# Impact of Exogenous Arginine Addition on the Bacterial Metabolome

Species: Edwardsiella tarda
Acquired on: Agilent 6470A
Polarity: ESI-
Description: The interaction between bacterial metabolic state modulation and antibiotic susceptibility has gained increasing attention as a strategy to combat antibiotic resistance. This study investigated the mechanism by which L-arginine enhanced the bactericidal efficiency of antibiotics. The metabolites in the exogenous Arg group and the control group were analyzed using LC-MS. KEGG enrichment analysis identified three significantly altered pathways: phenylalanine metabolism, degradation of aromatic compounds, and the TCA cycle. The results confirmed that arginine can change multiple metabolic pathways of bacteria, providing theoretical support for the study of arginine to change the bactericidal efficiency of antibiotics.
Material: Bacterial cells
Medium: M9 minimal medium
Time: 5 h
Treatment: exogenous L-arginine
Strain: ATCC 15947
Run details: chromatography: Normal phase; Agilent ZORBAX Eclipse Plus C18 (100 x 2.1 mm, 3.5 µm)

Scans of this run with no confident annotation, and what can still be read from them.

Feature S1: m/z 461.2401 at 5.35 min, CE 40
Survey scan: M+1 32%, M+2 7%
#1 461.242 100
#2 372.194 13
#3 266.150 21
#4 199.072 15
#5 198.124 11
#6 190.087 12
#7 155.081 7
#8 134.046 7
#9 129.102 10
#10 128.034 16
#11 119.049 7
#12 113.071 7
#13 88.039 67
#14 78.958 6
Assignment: Formula candidates: C23H33N4O6- 0.11. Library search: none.

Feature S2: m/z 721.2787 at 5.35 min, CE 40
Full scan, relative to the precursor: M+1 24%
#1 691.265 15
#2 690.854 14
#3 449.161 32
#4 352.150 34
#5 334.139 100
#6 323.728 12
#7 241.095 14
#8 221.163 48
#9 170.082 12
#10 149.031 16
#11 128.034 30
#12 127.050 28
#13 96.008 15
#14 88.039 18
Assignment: Neutral losses: CH2O to 691.265. No confident formula. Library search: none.

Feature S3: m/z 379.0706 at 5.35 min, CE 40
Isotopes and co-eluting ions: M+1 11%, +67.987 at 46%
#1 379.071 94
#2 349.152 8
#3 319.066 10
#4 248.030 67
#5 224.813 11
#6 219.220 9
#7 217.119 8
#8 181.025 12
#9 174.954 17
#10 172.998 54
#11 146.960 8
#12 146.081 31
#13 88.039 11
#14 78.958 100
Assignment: [M+Na-2H]- of C11H23N2O7PS, probably Phosphopantetheine, CC(C)(COP(=O)(O)O)C(O)C(=O)NCCC(=O)NCCS. Another ion of the same compound would help confirm this.
Peaks:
  78.958 O3P- metaphosphate
  88.039 C3H6NO2-
  146.081 C6H12NO3-
  217.119 C9H17N2O4-
  319.066 C9H17N2NaO7P- (C2H4S lost)
  379.071 C11H21N2NaO7PS- (precursor)

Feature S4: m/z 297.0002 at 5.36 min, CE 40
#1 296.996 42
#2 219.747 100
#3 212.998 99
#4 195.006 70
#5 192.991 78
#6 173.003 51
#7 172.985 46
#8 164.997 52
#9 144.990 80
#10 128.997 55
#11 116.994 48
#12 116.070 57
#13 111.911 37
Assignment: Best ion formula, uncertain: C8H4F7O4-. Another ion of the same compound would help confirm this. The spectrum may be mixed.
Peaks:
  116.994 C5F3-
  172.985 C4HF4O3-
  173.003 C5H2F5O-
  296.996 C8H4F7O4- (precursor)

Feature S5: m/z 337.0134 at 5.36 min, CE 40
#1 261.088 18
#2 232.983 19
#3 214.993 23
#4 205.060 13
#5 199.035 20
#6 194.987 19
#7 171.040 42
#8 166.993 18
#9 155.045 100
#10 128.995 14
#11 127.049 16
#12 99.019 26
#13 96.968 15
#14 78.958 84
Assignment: No confident formula. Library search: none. The spectrum may be mixed.

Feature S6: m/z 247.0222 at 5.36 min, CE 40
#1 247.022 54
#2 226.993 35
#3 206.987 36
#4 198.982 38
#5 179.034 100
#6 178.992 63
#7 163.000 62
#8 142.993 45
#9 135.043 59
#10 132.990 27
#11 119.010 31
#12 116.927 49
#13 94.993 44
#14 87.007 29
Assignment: The ion is C10H8NaO6-. Another ion of the same compound would help confirm this. The spectrum may be mixed.

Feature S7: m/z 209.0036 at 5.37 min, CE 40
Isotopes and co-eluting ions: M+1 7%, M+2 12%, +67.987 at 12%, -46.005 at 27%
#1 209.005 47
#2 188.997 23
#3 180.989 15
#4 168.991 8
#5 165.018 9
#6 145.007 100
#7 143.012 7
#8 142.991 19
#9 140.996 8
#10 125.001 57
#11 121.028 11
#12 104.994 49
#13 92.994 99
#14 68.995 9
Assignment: Best ion formula, uncertain: C5H3F6O2-.
Peaks:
  68.995 CF3-
  92.994 C3F3-
  104.994 C4F3-
  125.001 C4HF4- (CH2F2O2 lost)
  140.996 C4HF4O- (CH2F2O lost)
  142.991 C4F5- (CH3FO2 lost)
  143.012 C4H3F4O- (CF2O lost)
  145.007 C4H2F5- (CHFO2 lost)
  188.997 C5H2F5O2- (HF lost)
  209.005 C5H3F6O2- (precursor)

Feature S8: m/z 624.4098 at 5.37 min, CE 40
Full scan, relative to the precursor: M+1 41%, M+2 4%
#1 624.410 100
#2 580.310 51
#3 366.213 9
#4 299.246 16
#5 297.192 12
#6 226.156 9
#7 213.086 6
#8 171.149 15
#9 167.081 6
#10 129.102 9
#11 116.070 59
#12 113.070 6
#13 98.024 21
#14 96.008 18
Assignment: No confident formula. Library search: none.

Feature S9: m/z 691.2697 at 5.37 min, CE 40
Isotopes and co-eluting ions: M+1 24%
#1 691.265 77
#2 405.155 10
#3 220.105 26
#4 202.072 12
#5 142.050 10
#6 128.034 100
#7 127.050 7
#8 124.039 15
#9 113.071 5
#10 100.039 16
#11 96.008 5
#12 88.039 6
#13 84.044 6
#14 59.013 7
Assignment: No confident formula. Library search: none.

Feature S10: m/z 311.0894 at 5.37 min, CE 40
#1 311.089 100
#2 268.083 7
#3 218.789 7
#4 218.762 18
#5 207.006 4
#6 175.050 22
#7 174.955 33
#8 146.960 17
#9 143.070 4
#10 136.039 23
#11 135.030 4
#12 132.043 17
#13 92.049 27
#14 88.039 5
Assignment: Tentatively Pteroic acid, Nc1nc(O)c2nc(CNc3ccc(C(=O)O)cc3)cnc2n1 (C14H12N6O3, [M-H]-). Likely class: Pteridines and derivatives. The spectrum may be mixed.
Chance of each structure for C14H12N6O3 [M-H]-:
  Pteroic acid, Nc1nc(O)c2nc(CNc3ccc(C(=O)O)cc3)cnc2n1, p=63%
  4-[(2-amino-4-oxo-3H-pteridin-7-yl)methylamino]benzoic acid, Nc1nc2nc(CNc3ccc(C(=O)O)cc3)cnc2c(=O)[nH]1, p=3%
  something else, p=34%
Peaks:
  92.049 C6H6N-
  135.030 C5H3N4O-
  136.039 C7H6NO2-
  175.050 C9H7N2O2-
  268.083 C13H10N5O2- (HNCO lost)
  311.089 C14H11N6O3- (precursor)

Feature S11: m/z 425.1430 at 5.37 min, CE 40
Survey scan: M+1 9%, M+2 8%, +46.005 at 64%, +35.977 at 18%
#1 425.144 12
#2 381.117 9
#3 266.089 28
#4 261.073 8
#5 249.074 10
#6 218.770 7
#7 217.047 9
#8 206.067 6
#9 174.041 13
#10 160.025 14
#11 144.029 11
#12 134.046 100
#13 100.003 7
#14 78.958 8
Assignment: [M+Na-2H]- of C19H24N4O6; a weak lead is CC(NC(=O)C(Cc1c[nH]c2ccccc12)NC(=O)C(N)CCC(=O)O)C(=O)O or something close to it. Another ion of the same compound would help confirm this.
Peaks:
  100.003 C3H2NO3-
  134.046 C4H8NO4-
  144.029 C5H6NO4-
  160.025 C5H6NO5-
  174.041 C6H8NO5-
  266.089 C13H13N3NaO2-
  425.144 C19H22N4NaO6- (precursor)

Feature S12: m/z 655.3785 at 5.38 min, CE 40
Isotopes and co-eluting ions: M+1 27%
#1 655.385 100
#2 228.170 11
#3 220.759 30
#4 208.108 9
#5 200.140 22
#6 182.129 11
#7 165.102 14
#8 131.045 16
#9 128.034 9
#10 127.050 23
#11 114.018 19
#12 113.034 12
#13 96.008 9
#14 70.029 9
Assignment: No confident formula. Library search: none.

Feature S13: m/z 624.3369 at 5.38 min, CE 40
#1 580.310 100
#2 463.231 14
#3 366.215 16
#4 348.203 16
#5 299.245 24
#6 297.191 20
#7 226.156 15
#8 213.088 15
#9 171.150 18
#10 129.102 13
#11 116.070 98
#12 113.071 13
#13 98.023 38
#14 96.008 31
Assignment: No confident formula. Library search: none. The spectrum may be mixed.

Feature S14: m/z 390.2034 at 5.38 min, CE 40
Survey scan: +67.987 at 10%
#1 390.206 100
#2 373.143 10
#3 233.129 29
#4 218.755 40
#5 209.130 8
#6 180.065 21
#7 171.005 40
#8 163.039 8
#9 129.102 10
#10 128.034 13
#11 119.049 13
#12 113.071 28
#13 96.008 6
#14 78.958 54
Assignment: No confident formula. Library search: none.

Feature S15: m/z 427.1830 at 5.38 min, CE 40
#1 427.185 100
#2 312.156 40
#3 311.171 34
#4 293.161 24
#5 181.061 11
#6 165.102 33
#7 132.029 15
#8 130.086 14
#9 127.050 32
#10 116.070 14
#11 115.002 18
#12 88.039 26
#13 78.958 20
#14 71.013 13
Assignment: Formula candidates: C18H27N4O8- 0.14. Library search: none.

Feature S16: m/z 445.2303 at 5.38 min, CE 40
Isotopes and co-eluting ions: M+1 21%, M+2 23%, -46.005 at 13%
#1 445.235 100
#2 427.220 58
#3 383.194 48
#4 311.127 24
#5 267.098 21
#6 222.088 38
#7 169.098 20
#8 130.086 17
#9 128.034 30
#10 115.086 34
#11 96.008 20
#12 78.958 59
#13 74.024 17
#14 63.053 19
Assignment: Neutral losses: H2O to 427.220. Formula candidates: C17H38N2O9P- 0.49. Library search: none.

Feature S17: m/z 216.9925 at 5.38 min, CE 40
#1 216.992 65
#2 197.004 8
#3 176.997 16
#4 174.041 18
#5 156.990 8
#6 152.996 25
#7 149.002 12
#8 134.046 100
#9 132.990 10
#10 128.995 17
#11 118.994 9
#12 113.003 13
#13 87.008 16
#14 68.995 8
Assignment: Best ion formula, uncertain: C6H2F5O3-. The spectrum may be mixed.

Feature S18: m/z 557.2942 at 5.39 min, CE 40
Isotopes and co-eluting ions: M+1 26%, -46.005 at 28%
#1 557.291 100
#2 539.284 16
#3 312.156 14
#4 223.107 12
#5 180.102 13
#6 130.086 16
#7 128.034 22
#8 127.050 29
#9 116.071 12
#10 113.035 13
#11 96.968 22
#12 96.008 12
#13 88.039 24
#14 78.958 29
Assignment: Neutral losses: H2O to 539.284. No confident formula. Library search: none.

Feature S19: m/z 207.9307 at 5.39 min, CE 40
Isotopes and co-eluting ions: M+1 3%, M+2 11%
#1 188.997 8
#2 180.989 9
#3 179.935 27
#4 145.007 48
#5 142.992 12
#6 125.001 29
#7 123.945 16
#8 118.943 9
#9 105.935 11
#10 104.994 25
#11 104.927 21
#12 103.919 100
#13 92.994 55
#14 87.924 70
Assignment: Reads as inorganic or metal-containing ion.

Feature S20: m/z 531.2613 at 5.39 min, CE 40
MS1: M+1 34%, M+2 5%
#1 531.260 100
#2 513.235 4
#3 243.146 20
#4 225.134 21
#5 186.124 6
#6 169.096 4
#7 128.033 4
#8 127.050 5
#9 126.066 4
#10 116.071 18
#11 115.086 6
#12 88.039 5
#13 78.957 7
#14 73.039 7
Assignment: No confident formula. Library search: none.

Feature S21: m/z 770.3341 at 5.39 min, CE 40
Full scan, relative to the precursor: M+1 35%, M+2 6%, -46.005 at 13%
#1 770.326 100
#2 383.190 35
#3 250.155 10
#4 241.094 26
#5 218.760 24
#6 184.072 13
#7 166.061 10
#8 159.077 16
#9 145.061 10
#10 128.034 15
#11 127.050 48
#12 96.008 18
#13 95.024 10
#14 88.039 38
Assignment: No confident formula. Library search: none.

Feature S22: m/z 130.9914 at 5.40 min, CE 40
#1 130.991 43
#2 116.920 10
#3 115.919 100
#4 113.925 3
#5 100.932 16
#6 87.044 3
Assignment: Reads as inorganic or metal-containing ion. The spectrum may be mixed.

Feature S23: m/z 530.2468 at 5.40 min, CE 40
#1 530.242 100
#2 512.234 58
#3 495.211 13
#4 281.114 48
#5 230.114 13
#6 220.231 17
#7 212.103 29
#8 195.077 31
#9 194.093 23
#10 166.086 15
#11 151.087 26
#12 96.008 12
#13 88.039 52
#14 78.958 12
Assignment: Neutral losses: H2O to 512.234, H2O + NH3 to 495.211. Formula candidates: C20H41N3O11P- 0.40; C31H36N3O3S- 0.08. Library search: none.

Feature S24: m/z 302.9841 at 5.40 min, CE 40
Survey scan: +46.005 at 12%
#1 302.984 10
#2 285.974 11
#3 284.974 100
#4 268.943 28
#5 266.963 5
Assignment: Reads as inorganic or metal-containing ion.

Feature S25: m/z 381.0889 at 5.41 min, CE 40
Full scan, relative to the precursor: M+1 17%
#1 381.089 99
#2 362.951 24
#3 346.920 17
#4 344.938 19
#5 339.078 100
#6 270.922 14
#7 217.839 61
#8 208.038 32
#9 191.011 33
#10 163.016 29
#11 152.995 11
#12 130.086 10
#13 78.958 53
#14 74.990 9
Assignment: [M-H]- of C13H23N2O7PS; a weak lead is CC(=O)SCCNC(=O)CCNC(=O)C1OP(=O)(O)OCC1(C)C or something close to it.
Chance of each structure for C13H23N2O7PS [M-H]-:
  CC(=O)SCCNC(=O)CCNC(=O)C1OP(=O)(O)OCC1(C)C, p=39%
  something else, p=61%
Peaks:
  74.990 C2H3OS-
  78.958 O3P-
  130.086 C6H12NO2-
  163.016 C5H8O4P-
  339.078 C11H20N2O6PS- (C2H2O lost)
  381.089 C13H22N2O7PS- (precursor)

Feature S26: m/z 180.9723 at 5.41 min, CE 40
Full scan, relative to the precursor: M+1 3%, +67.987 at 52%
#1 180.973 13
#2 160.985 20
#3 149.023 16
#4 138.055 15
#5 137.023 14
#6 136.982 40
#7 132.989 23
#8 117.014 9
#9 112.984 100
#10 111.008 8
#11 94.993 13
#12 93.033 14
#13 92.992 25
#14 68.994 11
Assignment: Reads as inorganic or metal-containing ion. This scan alone may not settle the call.

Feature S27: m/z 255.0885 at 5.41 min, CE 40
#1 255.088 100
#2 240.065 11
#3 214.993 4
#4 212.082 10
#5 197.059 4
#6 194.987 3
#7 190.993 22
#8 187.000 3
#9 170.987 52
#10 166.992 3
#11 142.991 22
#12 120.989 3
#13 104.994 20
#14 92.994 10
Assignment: The ion is C13H11N4O2-. The spectrum may be mixed.

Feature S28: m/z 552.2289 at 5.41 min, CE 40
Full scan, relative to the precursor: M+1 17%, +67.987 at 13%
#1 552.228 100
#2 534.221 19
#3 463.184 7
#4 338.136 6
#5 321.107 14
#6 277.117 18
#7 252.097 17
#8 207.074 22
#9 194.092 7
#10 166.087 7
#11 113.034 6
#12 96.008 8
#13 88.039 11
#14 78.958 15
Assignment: No confident formula. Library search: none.

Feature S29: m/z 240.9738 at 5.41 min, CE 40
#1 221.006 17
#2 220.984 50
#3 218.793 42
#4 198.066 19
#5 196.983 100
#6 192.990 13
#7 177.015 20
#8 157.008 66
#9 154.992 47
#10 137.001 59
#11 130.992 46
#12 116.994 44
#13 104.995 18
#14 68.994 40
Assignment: Best ion formula, uncertain: C5F7O3-. The spectrum may be mixed.
